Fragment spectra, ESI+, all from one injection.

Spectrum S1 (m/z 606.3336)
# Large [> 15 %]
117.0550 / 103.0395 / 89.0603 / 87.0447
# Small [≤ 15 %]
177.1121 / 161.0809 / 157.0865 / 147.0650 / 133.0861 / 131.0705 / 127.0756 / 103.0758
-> Likely COC(=O)COCCOCCOCCOCCOCCOCCOCCOCCOCCOCCOCC(=O)O (C25H48O15, [M+NH4]+). Observed at 5.4 min.
Peak assignments: 87.0447 C4H7O2+; 89.0603 C4H9O2+; 103.0395 C4H7O3+; 103.0758 C5H11O2+; 117.0550 C5H9O3+; 127.0756 C7H11O2+; 131.0705 C6H11O3+; 133.0861 C6H13O3+; 147.0650 C6H11O4+; 161.0809 C7H13O4+
Chance of each structure for C25H48O15 [M+NH4]+: COC(=O)COCCOCCOCCOCCOCCOCCOCCOCCOCCOCCOCC(=O)O (0.71); none of these (0.29)

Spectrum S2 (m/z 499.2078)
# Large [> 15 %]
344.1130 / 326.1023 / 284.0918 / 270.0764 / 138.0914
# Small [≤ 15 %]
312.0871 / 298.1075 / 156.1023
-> Tentative composition C26H31N2O8+. Observed at 5.3 min.
Peak assignments: 138.0914 C8H12NO+; 270.0764 C15H12NO4+; 284.0918 C16H14NO4+; 312.0871 C17H14NO5+; 326.1023 C18H16NO5+; 344.1130 C18H18NO6+

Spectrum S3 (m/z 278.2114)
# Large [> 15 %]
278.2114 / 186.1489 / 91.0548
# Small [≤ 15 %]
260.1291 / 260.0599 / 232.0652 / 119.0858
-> Ion C17H28NO2+, likely [M]+ of C17H28NO2; structure open. Observed at 5.2 min.
Peak assignments: 91.0548 C7H7+; 119.0858 C9H11+; 186.1489 C10H20NO2+ loss of C7H8; 278.2114 precursor
Chance of each structure: C[N+](C)(CCCCCCCC(=O)O)Cc1ccccc1 as [M]+ (in silico) (0.18); 10-(benzylamino)decanoic acid, O=C(O)CCCCCCCCCNCc1ccccc1 as [M+H]+ (0.04); none of these (0.78)

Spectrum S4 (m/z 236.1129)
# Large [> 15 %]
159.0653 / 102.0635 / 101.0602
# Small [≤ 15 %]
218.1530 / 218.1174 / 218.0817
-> Likely triacetin, CC(=O)OCC(COC(C)=O)OC(C)=O (C9H14O6, [M+NH4]+). Observed at 5.3 min.
Peak assignments: 101.0602 C5H9O2+; 159.0653 C7H11O4+ loss of C2H7NO2
Chance of each structure for C9H14O6 [M+NH4]+: triacetin, CC(=O)OCC(COC(C)=O)OC(C)=O (0.72); 1,1-diacetyloxypropan-2-yl acetate, CC(=O)OC(C)C(OC(C)=O)OC(C)=O (0.06); none of these (0.22)

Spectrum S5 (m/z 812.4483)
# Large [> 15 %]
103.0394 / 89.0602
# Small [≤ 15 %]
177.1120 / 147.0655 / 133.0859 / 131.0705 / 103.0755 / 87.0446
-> Fragments with one fitting formula: 147.0655 C6H11O4+, 133.0859 C6H13O3+, 103.0394 C4H7O3+, 89.0602 C4H9O2+, 87.0446 C4H7O2+. Commonly read as 89.0602 (polyethylene glycol unit), though other structures fit. Observed at 5.4 min.

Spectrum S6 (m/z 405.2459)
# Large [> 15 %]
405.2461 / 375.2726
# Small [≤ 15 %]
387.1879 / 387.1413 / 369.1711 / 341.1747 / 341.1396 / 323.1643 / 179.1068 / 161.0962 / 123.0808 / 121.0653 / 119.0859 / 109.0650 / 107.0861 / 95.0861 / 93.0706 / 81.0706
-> Composition C18H38NaO8+; not identified further. Another ion of the same compound would help confirm this. Observed at 5.5 min.

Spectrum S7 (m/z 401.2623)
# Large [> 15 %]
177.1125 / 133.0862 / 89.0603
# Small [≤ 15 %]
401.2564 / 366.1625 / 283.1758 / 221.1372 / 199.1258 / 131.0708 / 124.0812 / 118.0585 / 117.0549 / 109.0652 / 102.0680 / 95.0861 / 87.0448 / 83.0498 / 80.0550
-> Fragments with one fitting formula: 133.0862 C6H13O3+, 117.0549 C5H9O3+, 89.0603 C4H9O2+, 87.0448 C4H7O2+. Commonly read as 133.0862 (polyethylene glycol unit), 89.0603 (polyethylene glycol unit), though other structures fit. Observed at 5.3 min.

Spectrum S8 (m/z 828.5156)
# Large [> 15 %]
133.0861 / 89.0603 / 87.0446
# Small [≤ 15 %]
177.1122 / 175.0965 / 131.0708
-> Tentatively OCCOCCOCCOCCOCCOCCOCCOCCOCCOCCOCCOCCOCCOCCOCCOCCOCCOCCO (C36H74O19, [M+NH4]+). Observed at 5.4 min.
Peak assignments: 87.0446 C4H7O2+; 89.0603 C4H9O2+; 131.0708 C6H11O3+; 133.0861 C6H13O3+; 177.1122 C8H17O4+
Chance of each structure for C36H74O19 [M+NH4]+: OCCOCCOCCOCCOCCOCCOCCOCCOCCOCCOCCOCCOCCOCCOCCOCCOCCOCCO (0.70); none of these (0.30)

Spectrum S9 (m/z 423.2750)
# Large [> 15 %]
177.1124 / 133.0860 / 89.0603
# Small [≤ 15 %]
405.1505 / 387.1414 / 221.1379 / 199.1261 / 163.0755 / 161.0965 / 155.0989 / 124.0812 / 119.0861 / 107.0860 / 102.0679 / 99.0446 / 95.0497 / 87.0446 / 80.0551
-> Tentative composition C24H39O6+. This spectrum alone may not be enough to confirm it. Observed at 5.3 min.
Peak assignments: 87.0446 C4H7O2+; 119.0861 C9H11+

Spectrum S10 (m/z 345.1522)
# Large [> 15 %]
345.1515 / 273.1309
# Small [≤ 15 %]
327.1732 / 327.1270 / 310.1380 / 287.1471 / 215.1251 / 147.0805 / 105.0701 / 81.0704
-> Tentative composition C14H26NaO8+. Observed at 5.4 min.
Peak assignments: 273.1309 C11H22NaO6+ loss of C3H4O2; 287.1471 C12H24NaO6+ loss of C2H2O2; 345.1515 precursor

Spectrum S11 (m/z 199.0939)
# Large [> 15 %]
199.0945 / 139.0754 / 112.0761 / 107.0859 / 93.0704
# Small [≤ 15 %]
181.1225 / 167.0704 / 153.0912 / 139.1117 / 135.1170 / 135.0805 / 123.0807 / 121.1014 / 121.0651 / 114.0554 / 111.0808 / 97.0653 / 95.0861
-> Tentative composition C8H16NaO4+. Observed at 5.5 min.
Peak assignments: 93.0704 C7H9+; 95.0861 C7H11+; 97.0653 C6H9O+; 107.0859 C8H11+ loss of H5NaO4; 111.0808 C7H11O+ loss of CH5NaO3; 121.0651 C8H9O+ loss of H7NaO3; 123.0807 C8H11O+ loss of H5NaO3; 139.0754 C8H11O2+ loss of H5NaO2; 199.0945 precursor

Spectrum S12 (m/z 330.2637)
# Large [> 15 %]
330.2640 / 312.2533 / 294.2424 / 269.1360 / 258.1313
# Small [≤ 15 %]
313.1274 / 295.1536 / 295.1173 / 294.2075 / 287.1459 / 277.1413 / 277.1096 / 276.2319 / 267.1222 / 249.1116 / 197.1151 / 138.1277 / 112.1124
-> Ion C18H36NO4+, likely [M+H]+ of C18H35NO4; structure open. Observed at 5.2 min.

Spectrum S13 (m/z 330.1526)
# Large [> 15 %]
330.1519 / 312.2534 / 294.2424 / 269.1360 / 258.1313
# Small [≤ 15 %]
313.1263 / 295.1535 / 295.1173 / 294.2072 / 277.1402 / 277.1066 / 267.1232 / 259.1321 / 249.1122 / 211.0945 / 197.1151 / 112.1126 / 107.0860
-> Neutral losses: H2O + NH3 to 295.1173. Fragments with one fitting formula: 112.1126 C7H14N+, 107.0860 C8H11+. Observed at 5.3 min.

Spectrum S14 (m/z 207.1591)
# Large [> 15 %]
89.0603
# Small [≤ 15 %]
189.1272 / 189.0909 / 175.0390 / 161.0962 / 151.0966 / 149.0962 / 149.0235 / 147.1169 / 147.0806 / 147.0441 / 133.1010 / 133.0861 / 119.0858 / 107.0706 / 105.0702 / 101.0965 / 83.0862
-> Tentatively Triethylene glycol monobutyl ether, CCCCOCCOCCOCCO (C10H22O4, [M+H]+). Likely class: Organooxygen compounds. Observed at 5.5 min.
Peak assignments: 83.0862 C6H11+; 89.0603 C4H9O2+; 101.0965 C6H13O+; 119.0858 C9H11+ loss of CH12O4; 133.0861 C6H13O3+ loss of C4H10O; 151.0966 C6H15O4+ loss of C4H8
Chance of each structure for C10H22O4 [M+H]+: Triethylene glycol monobutyl ether, CCCCOCCOCCOCCO (0.63); none of these (0.37)

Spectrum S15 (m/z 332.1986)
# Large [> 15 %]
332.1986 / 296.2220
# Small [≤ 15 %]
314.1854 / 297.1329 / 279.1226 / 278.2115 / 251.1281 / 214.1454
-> Neutral losses: HCl to 296.2220. Tentative formulas, best first: C17H31ClNO3+ (score 0.14, explains 58%). Observed at 5.4 min.

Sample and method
Source given for the study: environmental samples
MS platform: Q Exactive
Preparation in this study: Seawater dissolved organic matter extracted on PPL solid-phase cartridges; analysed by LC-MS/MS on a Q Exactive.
Sample: material: seawater dissolved organic matter (PPL extract); extract: PPL solid phase extraction; setting: coastal survey (SMART)
Data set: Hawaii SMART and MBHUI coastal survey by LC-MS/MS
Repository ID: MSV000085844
